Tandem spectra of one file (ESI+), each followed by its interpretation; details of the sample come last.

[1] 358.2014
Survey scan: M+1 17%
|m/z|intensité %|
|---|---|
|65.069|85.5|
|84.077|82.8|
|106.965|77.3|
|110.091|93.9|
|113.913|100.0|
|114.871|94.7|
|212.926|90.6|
Ion formula probably C21H28NO4+. A better scan would help confirm this. Some main peaks are unassigned, so the spectrum may be mixed. Elutes at 28.4 min. CE 23.

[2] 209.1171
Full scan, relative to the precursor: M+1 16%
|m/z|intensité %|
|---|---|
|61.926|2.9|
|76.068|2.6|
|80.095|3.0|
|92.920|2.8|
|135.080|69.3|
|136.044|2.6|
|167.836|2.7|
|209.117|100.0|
Ion formula probably C12H17O3+. Confidence 0.88. Elutes at 28.4 min. CE 23.
Peak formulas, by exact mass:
135.080 = C9H11O+ loss of C3H6O2
209.117 = C12H17O3+ (precursor)
Possible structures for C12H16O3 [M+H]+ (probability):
ethyl 2-(4-methoxyphenyl)propanoate, CCOC(=O)C(C)c1ccc(OC)cc1 0.11
none of these 0.89

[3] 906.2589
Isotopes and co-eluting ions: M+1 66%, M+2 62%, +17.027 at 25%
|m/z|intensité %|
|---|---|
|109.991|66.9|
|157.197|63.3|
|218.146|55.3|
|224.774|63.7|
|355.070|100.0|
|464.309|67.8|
Reads as siloxane background ion. A better scan would help confirm this. Confidence 0.93. Elutes at 28.5 min. CE 23.

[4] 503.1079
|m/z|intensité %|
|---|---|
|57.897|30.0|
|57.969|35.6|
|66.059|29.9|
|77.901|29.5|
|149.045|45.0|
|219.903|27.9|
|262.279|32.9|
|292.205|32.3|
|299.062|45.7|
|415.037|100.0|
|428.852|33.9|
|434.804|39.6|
Reads as siloxane background ion. A better scan would help confirm this. Confidence 0.93. Elutes at 28.5 min. CE 23.

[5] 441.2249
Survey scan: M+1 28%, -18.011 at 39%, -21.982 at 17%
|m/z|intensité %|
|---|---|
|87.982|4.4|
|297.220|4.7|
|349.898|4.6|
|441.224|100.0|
Ion formula probably C24H34NaO6+. Elutes at 28.5 min. CE 23.

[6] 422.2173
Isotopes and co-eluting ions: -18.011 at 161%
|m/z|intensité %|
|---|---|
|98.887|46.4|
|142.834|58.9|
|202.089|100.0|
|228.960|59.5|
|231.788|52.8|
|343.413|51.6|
Ion formula probably C22H32NO7+. A better scan would help confirm this. Some main peaks are unassigned, so the spectrum may be mixed. Elutes at 28.5 min. CE 23.

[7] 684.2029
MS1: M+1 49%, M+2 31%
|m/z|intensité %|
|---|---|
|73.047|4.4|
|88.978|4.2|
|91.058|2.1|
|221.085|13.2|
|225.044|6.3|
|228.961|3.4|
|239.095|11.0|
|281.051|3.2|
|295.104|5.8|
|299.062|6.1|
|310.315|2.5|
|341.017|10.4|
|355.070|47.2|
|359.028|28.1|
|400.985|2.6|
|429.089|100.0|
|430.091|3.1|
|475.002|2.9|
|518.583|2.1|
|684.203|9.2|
Reads as siloxane background ion. Confidence 0.95. Elutes at 28.5 min. CE 23.

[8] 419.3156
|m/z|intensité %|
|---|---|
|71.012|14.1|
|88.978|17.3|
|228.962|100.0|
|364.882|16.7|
Ion formula probably C26H43O4+. A better scan would help confirm this. Some main peaks are unassigned, so the spectrum may be mixed. The spectrum may be mixed. Elutes at 28.5 min. CE 23.

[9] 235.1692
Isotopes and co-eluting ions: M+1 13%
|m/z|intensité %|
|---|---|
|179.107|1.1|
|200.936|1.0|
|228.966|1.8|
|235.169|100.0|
Ion formula probably C15H23O2+. Elutes at 28.5 min. CE 23.

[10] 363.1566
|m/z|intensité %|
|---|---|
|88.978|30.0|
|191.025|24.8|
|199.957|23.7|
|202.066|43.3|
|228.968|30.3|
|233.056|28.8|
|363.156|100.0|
Ion formula probably C21H24NaO4+. This ion alone may not settle the call. Some main peaks are unassigned, so the spectrum may be mixed. Elutes at 28.5 min. CE 23.

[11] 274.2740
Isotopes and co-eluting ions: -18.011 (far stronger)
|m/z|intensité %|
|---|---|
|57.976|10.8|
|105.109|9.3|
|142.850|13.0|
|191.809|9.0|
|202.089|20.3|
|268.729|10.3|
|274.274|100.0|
Ion formula probably C16H36NO2+. Elutes at 28.5 min. CE 23.

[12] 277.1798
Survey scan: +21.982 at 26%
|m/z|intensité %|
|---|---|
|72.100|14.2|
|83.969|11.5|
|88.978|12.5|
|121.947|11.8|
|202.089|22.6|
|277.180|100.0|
Ion formula probably C17H25O3+. A better scan would help confirm this. Elutes at 28.6 min. CE 23.

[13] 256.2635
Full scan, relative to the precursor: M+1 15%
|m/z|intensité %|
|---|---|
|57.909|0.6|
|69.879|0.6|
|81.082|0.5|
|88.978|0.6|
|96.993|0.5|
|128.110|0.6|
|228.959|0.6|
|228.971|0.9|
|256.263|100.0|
Ion formula probably C16H34NO+. A better scan would help confirm this. Elutes at 28.6 min. CE 23.

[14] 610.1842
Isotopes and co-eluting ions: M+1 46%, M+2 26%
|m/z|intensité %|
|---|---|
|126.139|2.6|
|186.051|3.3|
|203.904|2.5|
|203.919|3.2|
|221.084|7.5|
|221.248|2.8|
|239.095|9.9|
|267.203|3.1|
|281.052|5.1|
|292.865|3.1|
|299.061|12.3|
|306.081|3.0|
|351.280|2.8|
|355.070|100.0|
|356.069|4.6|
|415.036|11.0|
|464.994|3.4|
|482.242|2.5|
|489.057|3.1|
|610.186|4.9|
Reads as siloxane background ion. Confidence 0.95. Elutes at 28.6 min. CE 23.

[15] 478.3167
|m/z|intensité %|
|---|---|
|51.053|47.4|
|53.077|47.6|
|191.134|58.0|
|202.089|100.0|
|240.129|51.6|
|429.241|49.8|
Ion formula probably C27H44NO6+. A better scan would help confirm this. Some main peaks are unassigned, so the spectrum may be mixed. Elutes at 28.6 min. CE 23.

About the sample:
Organism or sample type: Homo sapiens
Acquired on: Thermo Orbitrap Exploris 240
Run details: material: cultured fibroblast cells; time: 48 hours post infection; treatment: mock infection; strain: HFF-hTERT fibroblasts; sample source: Primary human fibroblast cells (HFF)
Title: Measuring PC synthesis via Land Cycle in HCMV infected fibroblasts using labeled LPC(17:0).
